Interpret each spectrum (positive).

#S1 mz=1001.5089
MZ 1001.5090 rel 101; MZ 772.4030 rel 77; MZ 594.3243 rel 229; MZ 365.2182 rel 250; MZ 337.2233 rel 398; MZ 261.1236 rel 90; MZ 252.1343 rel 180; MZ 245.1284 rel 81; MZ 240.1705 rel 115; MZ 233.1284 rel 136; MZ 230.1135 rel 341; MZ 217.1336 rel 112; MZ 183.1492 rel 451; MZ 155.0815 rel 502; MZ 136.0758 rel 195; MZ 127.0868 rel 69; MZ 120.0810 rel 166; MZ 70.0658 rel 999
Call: [M+H]+ of C50H68N10O12; a weak lead is CCC(C)C(NC(=O)C1CCCN1C(=O)CNC(=O)C1CCCN1C(=O)C(Cc1ccccc1)NC(=O)C1CCCN1C(=O)C(N)Cc1ccc(O)cc1)C(=O)N1CCCC1C(=O)NC(CC(N)=O)C(=O)O or something close to it. (p = 0.51). Observed at 166 s.
Possible structures for C50H68N10O12 [M+H]+ (probability): CCC(C)C(NC(=O)C1CCCN1C(=O)CNC(=O)C1CCCN1C(=O)C(Cc1ccccc1)NC(=O)C1CCCN1C(=O)C(N)Cc1ccc(O)cc1)C(=O)N1CCCC1C(=O)NC(CC(N)=O)C(=O)O (41%) | none of these (59%)
Peak assignments: 70.0658 = C4H8N+ | 120.0810 = C8H10N+ | 127.0868 = C6H11N2O+ | 136.0758 = C8H10NO+ | 155.0815 = C7H11N2O2+ | 183.1492 = C10H19N2O+ | 217.1336 = C13H17N2O+ | 230.1135 = C9H16N3O4+ | 233.1284 = C13H17N2O2+ | 240.1705 = C12H22N3O2+ | 245.1284 = C14H17N2O2+ | 252.1343 = C12H18N3O3+ | 261.1236 = C14H17N2O3+ | 1001.5090 = C50H69N10O12+ (precursor)

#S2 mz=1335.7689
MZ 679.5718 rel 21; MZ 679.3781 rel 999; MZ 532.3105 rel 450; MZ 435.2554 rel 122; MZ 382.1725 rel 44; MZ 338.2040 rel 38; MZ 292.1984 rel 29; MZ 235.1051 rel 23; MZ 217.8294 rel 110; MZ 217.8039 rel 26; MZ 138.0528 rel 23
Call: Composition C68H104N12NaO14+; not identified further. This ion alone may not settle the call. Much of the strong signal is not assigned to this ion. Observed at 165 s.

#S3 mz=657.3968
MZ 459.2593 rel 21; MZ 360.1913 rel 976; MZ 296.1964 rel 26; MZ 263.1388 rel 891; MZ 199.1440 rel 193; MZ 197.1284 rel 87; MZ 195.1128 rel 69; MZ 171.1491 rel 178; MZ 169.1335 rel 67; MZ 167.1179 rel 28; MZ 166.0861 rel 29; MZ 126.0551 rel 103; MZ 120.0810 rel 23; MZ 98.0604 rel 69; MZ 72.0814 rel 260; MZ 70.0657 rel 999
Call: [M+H]+ of C34H52N6O7; a weak lead is CC(C)C(N)C(=O)NC(C(=O)NC(C(=O)N1CCCC1C(=O)N1CCCC1C(=O)NC(Cc1ccccc1)C(=O)O)C(C)C)C(C)C or something close to it. Class: Polypeptides. (p = 0.68). Observed at 163 s.
Possible structures for C34H52N6O7 [M+H]+ (probability): CC(C)C(N)C(=O)NC(C(=O)NC(C(=O)N1CCCC1C(=O)N1CCCC1C(=O)NC(Cc1ccccc1)C(=O)O)C(C)C)C(C)C (68%) | none of these (32%)
Peak assignments: 70.0657 = C4H8N+ | 72.0814 = C4H10N+ | 98.0604 = C5H8NO+ | 126.0551 = C6H8NO2+ | 169.1335 = C9H17N2O+ | 171.1491 = C9H19N2O+ | 195.1128 = C10H15N2O2+ | 197.1284 = C10H17N2O2+ | 199.1440 = C10H19N2O2+ | 263.1388 = C14H19N2O3+

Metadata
Organisms in the study include: Botrytis cinerea, Bacillus subtilis
Mass spectrometer: Q Exactive HF
Method: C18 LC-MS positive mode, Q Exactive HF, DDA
Study: Botrytis-Bacillus - Interaction
Repository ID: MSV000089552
